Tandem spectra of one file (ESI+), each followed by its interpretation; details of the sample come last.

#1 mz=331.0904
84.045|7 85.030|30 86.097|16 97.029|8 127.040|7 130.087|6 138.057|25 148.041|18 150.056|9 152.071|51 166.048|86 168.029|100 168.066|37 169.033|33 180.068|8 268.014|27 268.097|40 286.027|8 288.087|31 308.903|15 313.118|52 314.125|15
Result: The ion at 166.048 would be the monomer if this is a proton-bound dimer. Low-mass fragments fit 168.066 C8H10NO3+, 152.071 C8H10NO2+, 130.087 C6H12NO2+, 127.040 C6H7O3+, 84.045 C4H6NO+. Observed at 99 s.

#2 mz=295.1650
84.960|1 107.049|5 [C7H7O+] 133.065|1 134.060|9 [C8H8NO+] 135.064|1 147.044|1 148.076|4 [C9H10NO+] 151.980|1 163.039|3 [C9H7O3+] 176.071|4 [C10H10NO2+] 194.045|1 207.969|1 210.007|2 225.980|1 228.018|1 232.929|1 233.024|1 235.144|26 [C13H19N2O2+ loss of C2H4O2] 236.148|5 249.028|1 276.990|1 295.165|100 [C15H23N2O4+ (precursor)]
Result: Tentatively H-Tyr-Leu-OH, CC(C)CC(NC(=O)C(N)Cc1ccc(O)cc1)C(=O)O or a related isomer (C15H22N2O4, [M+H]+). Class: Carboxylic acids and derivatives. This scan alone may not settle the call. Estimated probability 0.63. Observed at 107 s.
Chance of each structure for C15H22N2O4 [M+H]+: H-Tyr-Leu-OH, CC(C)CC(NC(=O)C(N)Cc1ccc(O)cc1)C(=O)O (0.05); H-Tyr-Ile-OH, CCC(C)C(NC(=O)C(N)Cc1ccc(O)cc1)C(=O)O (0.05); CCCCC(NC(=O)C(N)Cc1ccc(O)cc1)C(=O)O (0.03); not listed (0.87)

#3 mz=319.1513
111.055|3 132.045|3 231.076|11 [C12H11N2O3+ loss of C2H8N4] 233.140|7 [C12H17N4O+ loss of C2H2N2O2] 259.119|21 [C13H15N4O2+ loss of CH4N2O] 260.123|4 277.129|100 [C13H17N4O3+ loss of CH2N2] 278.132|19 284.114|5 [C14H14N5O2+ loss of H2O + NH3] 301.138|2 302.124|58 [C14H16N5O3+ loss of NH3] 303.127|12 319.151|78 [C14H19N6O3+ (precursor)]
Result: Best ion formula, uncertain: C14H19N6O3+. Estimated probability 0.77. Observed at 103 s.

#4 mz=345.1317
80.050|2 85.029|4 120.044|12 [C7H6NO+] 136.039|2 147.044|3 148.039|100 [C8H6NO2+] 149.043|10 164.034|36 [C8H6NO3+] 165.038|13 166.050|37 [C8H8NO3+] 167.054|4 182.045|3
Result: Ion C14H21N2O8+, likely [M+NH4]+ of C14H17NO8; structure open. Estimated probability 0.88. Observed at 101 s.
Chance of each structure for C14H17NO8 [M+NH4]+: HBOA + O-Hex, O=C1Nc2ccccc2OC1OC1OC(CO)C(O)C(O)C1O (0.23); O=C1Oc2ccccc2NC1OC1OC(CO)C(O)C(O)C1O (0.07); O=C1C(OC2OC(CO)C(O)C(O)C2O)c2ccccc2N1O (in silico) (0.07); not listed (0.63)

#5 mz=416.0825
81.034|27 [C5H5O+] 85.029|100 [C4H5O2+] 86.097|14 [C5H12N+] 87.008|22 [C3H3O3+] 97.029|41 [C5H5O2+] 99.045|19 [C5H7O2+] 105.018|35 [C3H5O4+] 109.029|47 [C6H5O2+] 127.039|89 [C6H7O3+] 138.056|9 [C7H8NO2+] 140.071|12 [C7H10NO2+] 145.050|30 [C6H9O4+] 159.029|30 [C6H7O5+] 163.040|10 166.052|13 168.029|65 [C7H6NO4+] 201.126|5 213.043|12 [C12H7NO3+•] 231.053|18 [C12H9NO4+•] 238.074|4 287.058|4 350.092|15
Result: Ion C16H18NO12+, likely [M+H]+ of C16H17NO12; structure open. Estimated probability 0.80. Observed at 99 s.

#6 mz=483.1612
75.044|9 [C3H7O2+] 110.060|22 [C6H8NO+] 138.055|100 [C7H8NO2+] 139.059|9 140.068|44 152.071|10 [C8H10NO2+] 166.050|47 [C8H8NO3+] 196.061|35 [C9H10NO4+] 203.070|16 [C12H11O3+] 208.061|11 [C10H10NO4+] 224.056|14 [C10H10NO5+] 230.081|24 [C13H12NO3+] 238.071|21 [C11H12NO5+] 258.076|58 [C14H12NO4+] 259.082|11 271.071|11 [C14H11N2O4+] 285.088|10 [C15H13N2O4+] 290.102|31 [C15H16NO5+] 313.081|10 327.067|11 [C9H15N2O11+] 359.088|9 363.119|11 [C17H19N2O7+]
Result: Best ion formula, uncertain: C21H27N2O11+. Estimated probability 0.62. Observed at 102 s.

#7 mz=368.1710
109.029|4 117.034|4 127.039|4 128.071|8 [C6H10NO2+] 130.086|11 [C6H12NO2+] 145.029|35 [C9H5O2+] 146.032|2 163.039|6 [C9H7O3+] 164.071|3 177.055|100 [C10H9O3+] 178.058|8 182.081|3 187.060|2 256.118|5 [C12H18NO5+] 274.128|8 [C12H20NO6+ loss of C6H6O] 368.171|22 [C18H26NO7+ (precursor)]
Result: Best ion formula, uncertain: C18H26NO7+. This scan alone may not settle the call. Estimated probability 0.66. Observed at 106 s.

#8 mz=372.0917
119.049|7 [C8H7O+] 147.044|100 [C9H7O2+] 148.048|11 163.039|16 [C9H7O3+] 166.050|11 [C8H8NO3+] 194.045|42 [C9H8NO4+] 212.056|3
Result: Best ion formula, uncertain: C15H18NO10+. Estimated probability 0.52. Observed at 107 s.
Chance of each structure for C15H14O10 [M+NH4]+: O=C(O)CC(O)(C(=O)O)C(OC(=O)C=Cc1ccc(O)cc1)C(=O)O (0.30); not listed (0.70)

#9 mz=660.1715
99.055|3 130.050|5 [C5H8NO3+] 145.061|100 [C5H9N2O3+] 146.065|5 147.044|3 179.016|3 194.027|4 195.011|11 [C9H7O3S+] 199.072|10 [C8H11N2O4+] 207.011|6 [C10H7O3S+] 211.072|14 [C9H11N2O4+] 236.038|8 [C11H10NO3S+] 264.032|28 265.036|4 274.103|4 350.085|6 351.089|3 393.076|6 468.106|3 531.128|3 585.139|6 [C24H29N2O13S+ loss of C2H5NO2] 660.172|8 [C26H34N3O15S+ (precursor)]
Result: Ion C26H34N3O15S+, likely [M+H]+ of C26H33N3O15S; structure open. Class: Carboxylic acids and derivatives. Estimated probability 0.87. Observed at 100 s.

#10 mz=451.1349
110.060|18 [C6H8NO+] 122.061|5 127.040|5 138.055|46 [C7H8NO2+] 150.057|13 152.072|6 163.041|5 166.050|100 [C8H8NO3+] 167.055|10 196.063|29 [C12H8N2O+•] 203.072|5 224.058|7 230.085|15 [C16H10N2+•] 238.071|16 [C11H12NO5+] 243.079|9 258.076|39 [C14H12NO4+] 271.076|12 290.107|12 313.086|9 327.066|8 330.156|12 359.094|10
Result: Best ion formula, uncertain: C20H23N2O10+. Estimated probability 0.59. Observed at 99 s.

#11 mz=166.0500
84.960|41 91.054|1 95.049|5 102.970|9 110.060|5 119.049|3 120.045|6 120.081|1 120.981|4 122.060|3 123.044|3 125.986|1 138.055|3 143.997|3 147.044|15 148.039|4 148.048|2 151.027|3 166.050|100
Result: The ion is C8H8NO3+. May be an in-source fragment. Observed at 106 s.

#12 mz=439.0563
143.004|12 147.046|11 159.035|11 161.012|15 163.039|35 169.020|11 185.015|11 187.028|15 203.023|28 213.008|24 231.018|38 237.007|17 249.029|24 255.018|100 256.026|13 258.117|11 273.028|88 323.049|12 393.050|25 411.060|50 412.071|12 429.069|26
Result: Likely metal adduct ion. Estimated probability 0.85. Observed at 106 s.

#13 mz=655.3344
84.081|6 [C5H10N+] 98.097|8 [C6H12N+] 100.076|9 [C5H10NO+] 112.112|13 [C7H14N+] 119.049|17 [C8H7O+] 120.057|8 [C8H8O+•] 129.139|12 [C7H17N2+] 147.044|40 [C9H7O2+] 155.118|23 [C8H15N2O+] 163.041|5 204.102|16 [C12H14NO2+] 229.202|7 [C11H25N4O+] 251.070|7 [C16H11O3+] 265.086|55 [C17H13O3+] 266.089|12 275.175|6 [C16H23N2O2+] 419.205|5 464.254|12 [C27H34N3O4+] 493.282|17 [C28H37N4O4+] 494.283|9 [C32H36N3O2+] 537.304|5 655.334|100 [C34H47N4O9+ (precursor)]
Result: Ion C34H47N4O9+, likely [M+H]+ of C34H46N4O9; structure open. Estimated probability 0.77. Observed at 102 s.

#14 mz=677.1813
185.045|4 188.032|5 [C8H7NNaO3+] 299.054|10 350.085|100 [C14H17NNaO8+] 351.088|18
Result: Best ion formula, uncertain: C28H34N2NaO16+. Estimated probability 0.57. Observed at 101 s.

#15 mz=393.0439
110.060|18 110.073|3 138.055|96 145.029|5 [C9H5O2+] 148.041|2 149.024|31 [C8H5O3+] 150.027|20 152.073|3 156.079|3 163.039|54 [C9H7O3+] 164.045|4 166.052|3 185.021|14 [C9H6NaO3+] 197.009|3 230.085|4 231.011|100 [C6H8NaO8+] 232.016|6 233.097|8 258.080|11 290.106|7 299.060|9 393.050|3
Result: Ion C15H14NaO11+, likely [M+Na]+ of C15H14O11; structure open. This scan alone may not settle the call. Estimated probability 0.86. Observed at 100 s.
Chance of each structure for C15H14O11 [M+Na]+: 2-O-Caffeoylhydroxycitric acid, O=C(O)CC(O)(C(=O)O)C(OC(=O)C=Cc1ccc(O)c(O)c1)C(=O)O (0.46); not listed (0.54)

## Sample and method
Species: Zea mays
MS platform: Q-Exactive
Preparation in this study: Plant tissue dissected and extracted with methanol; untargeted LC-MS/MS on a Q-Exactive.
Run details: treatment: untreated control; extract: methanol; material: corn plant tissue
Data set: Corn-Bacillus Interaction V
